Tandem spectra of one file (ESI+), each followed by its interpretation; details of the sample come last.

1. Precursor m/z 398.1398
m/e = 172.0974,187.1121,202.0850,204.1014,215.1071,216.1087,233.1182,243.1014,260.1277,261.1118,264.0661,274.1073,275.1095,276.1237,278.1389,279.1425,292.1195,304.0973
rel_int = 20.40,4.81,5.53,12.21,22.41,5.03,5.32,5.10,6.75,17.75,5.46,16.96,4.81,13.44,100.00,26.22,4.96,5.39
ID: Tentative formulas, best first: C22H24NO4S+ 0.31; C22H21FNO5+ 0.24. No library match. RT = 370 s

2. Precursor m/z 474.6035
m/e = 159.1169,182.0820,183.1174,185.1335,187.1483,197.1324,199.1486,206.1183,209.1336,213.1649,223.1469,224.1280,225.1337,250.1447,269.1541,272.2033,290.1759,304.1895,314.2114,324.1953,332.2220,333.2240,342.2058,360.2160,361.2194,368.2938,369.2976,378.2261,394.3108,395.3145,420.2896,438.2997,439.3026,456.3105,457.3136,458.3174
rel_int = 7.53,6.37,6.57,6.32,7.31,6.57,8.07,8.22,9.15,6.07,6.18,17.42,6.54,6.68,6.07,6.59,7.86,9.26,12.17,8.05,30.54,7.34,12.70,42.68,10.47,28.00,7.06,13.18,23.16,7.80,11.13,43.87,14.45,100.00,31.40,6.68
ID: By mass alone: 159.1169 C12H15+. No formula scored well. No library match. RT = 650 s

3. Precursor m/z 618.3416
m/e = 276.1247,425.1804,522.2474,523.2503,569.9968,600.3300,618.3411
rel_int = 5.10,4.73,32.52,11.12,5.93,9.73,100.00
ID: Precursor loses H2O to 600.3300. Tentative formulas, best first: C37H48NO7+ 0.55; C30H53NO10P+ 0.24. If right, neutral C37H47NO7, [M+H]+. Under C37H48NO7+: fragments: 600.3300 C37H46NO6+, 522.2474 C30H36NO7+, 276.1247 C15H18NO4+. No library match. RT = 686 s

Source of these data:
Organism or sample type: Sorangium cellulosum
Acquired on: maXis 4G
Preparation in this study: Culture extracts (pools of three biological replicates) and medium blank extracts; LC-MS on maXis 4G qTOF, auto-MS2 versus SPL-MS2 acquisition.
Run details: medium: M medium; extract: culture extract; strain: So ceGT47; method: SPL-MS2
Data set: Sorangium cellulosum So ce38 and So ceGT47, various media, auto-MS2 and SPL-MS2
